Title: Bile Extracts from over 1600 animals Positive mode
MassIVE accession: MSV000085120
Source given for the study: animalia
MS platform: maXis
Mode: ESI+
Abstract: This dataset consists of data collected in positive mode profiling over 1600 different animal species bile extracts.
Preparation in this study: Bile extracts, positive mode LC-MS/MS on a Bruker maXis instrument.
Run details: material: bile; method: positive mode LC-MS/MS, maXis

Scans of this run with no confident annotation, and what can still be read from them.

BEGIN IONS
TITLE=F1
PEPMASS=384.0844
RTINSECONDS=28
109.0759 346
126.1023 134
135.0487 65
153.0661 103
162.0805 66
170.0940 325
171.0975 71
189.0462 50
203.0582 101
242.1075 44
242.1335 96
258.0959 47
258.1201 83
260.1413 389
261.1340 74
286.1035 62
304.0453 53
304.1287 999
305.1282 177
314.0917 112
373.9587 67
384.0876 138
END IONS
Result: Precursor loses SO3 to 304.1287. Candidate ion formulas, none certain: C16H19FN3O3S2+ (89% of fragment height); C15H18N3O7S+ (79% of fragment height). The first would be C16H18FN3O3S2 as [M+H]+. Under C16H19FN3O3S2+: peaks explained: 305.1282 C16H18FN2O3+, 304.1287 C16H19FN3S+, 286.1035 C12H17FN3O2S+, 242.1075 C14H13FN3+, 170.0940 C4H13FN3O3+, 135.0487 C5H11O2S+, 126.1023 C6H12N3+. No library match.

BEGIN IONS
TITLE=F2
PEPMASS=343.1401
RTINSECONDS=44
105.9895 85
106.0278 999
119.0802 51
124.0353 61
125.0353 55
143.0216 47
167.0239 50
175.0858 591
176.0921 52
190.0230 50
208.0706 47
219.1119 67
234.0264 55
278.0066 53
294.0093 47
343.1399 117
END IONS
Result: [M+H]+ of C17H18N4O4; a weak lead is 2,5-bis(pyridine-3-carbonylamino)pentanoic acid, O=C(NCCCC(NC(=O)c1cccnc1)C(=O)O)c1cccnc1 or something close to it.
Peaks:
- 106.0278: C6H4NO+
- 119.0802: C4H11N2O2+
- 125.0353: C5H5N2O2+
- 175.0858: C10H11N2O+ (loss of C7H8N2O3)
- 208.0706: C9H10N3O3+ (loss of C8H9NO)
- 219.1119: C12H15N2O2+ (loss of C5H4N2O2)
- 343.1399: C17H19N4O4+ (precursor)
Ranked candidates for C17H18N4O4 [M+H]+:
- 2,5-bis(pyridine-3-carbonylamino)pentanoic acid, O=C(NCCCC(NC(=O)c1cccnc1)C(=O)O)c1cccnc1 47%
- none of these 53%

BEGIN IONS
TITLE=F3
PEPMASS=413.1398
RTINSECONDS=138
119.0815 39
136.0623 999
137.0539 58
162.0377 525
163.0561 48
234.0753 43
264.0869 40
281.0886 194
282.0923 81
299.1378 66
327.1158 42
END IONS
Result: Tentatively N6-Threonylcarbamoyladenosine, CC(O)C(NC(=O)Nc1ncnc2c1ncn2C1OC(CO)C(O)C1O)C(=O)O (C15H20N6O8, [M+H]+). A better scan would help confirm this.
Peaks:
- 136.0623: C5H6N5+
- 281.0886: C11H13N4O5+ (loss of C4H8N2O3)
Ranked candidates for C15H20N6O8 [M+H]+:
- N6-Threonylcarbamoyladenosine, CC(O)C(NC(=O)Nc1ncnc2c1ncn2C1OC(CO)C(O)C1O)C(=O)O 64%
- none of these 36%

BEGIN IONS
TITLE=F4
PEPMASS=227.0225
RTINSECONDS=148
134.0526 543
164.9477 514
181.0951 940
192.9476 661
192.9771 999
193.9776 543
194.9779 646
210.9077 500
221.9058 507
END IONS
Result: Likely inorganic or metal-containing ion. A better scan would help confirm this.

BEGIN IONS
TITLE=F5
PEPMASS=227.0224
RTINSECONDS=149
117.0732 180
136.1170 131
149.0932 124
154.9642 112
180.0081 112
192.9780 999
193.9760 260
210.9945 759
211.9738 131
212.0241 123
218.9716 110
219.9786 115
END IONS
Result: Likely inorganic or metal-containing ion.

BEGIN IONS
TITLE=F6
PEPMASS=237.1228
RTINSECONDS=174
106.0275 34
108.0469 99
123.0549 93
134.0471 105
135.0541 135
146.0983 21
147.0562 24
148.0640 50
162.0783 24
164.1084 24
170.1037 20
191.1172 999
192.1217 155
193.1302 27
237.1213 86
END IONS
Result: C12H17N2O3+; most likely C12H16N2O3 as [M+H]+. No structure assigned. A better scan would help confirm this.
Peaks:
- 123.0549: C6H7N2O+ (loss of C6H10O2)
- 135.0541: C7H7N2O+ (loss of C5H10O2)
- 191.1172: C11H15N2O+ (loss of CH2O2)
- 237.1213: C12H17N2O3+ (precursor)
Ranked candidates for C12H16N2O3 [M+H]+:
- 4-methyl-2-(pyridine-3-carbonylamino)pentanoic acid, CC(C)CC(NC(=O)c1cccnc1)C(=O)O 23%
- 3-methyl-2-(pyridine-3-carbonylamino)pentanoic acid, CCC(C)C(NC(=O)c1cccnc1)C(=O)O (in silico) 4%
- none of these 73%

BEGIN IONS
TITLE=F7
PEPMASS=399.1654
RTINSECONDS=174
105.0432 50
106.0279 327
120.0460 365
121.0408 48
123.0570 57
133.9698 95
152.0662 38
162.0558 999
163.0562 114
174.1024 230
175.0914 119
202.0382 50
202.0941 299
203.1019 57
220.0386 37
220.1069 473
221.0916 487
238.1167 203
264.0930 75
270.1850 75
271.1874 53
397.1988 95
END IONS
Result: C20H23N4O5+; most likely C20H22N4O5 as [M+H]+. No structure assigned.
Peaks:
- 105.0432: C6H5N2+
- 106.0279: C6H4NO+
- 121.0408: C6H5N2O+
- 162.0558: C9H8NO2+
- 174.1024: C10H12N3+
- 203.1019: C8H15N2O4+ (loss of C12H8N2O)
- 220.1069: C11H14N3O2+ (loss of C9H9NO3)
- 221.0916: C11H13N2O3+ (loss of C9H10N2O2)
- 238.1167: C11H16N3O3+ (loss of C9H7NO2)

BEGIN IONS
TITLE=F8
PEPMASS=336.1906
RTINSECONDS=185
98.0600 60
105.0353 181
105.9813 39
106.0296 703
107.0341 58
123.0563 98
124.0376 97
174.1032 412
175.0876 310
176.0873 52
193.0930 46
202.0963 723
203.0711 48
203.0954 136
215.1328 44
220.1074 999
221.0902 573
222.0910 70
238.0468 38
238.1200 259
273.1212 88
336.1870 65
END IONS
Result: Tentative composition C17H26N3O4+.
Peaks:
- 98.0600: C5H8NO+
- 106.0296: C6H4NO+
- 123.0563: C6H7N2O+
- 124.0376: C6H6NO2+
- 174.1032: C10H12N3+ (loss of C7H14O4)
- 175.0876: C10H11N2O+ (loss of C7H15NO3)
- 202.0963: C11H12N3O+ (loss of C6H14O3)
- 203.0711: C12H11O3+ (loss of C5H15N3O)
- 220.1074: C11H14N3O2+ (loss of C6H12O2)
- 221.0902: C11H13N2O3+ (loss of C6H13NO)
- 273.1212: C15H17N2O3+ (loss of C2H9NO)
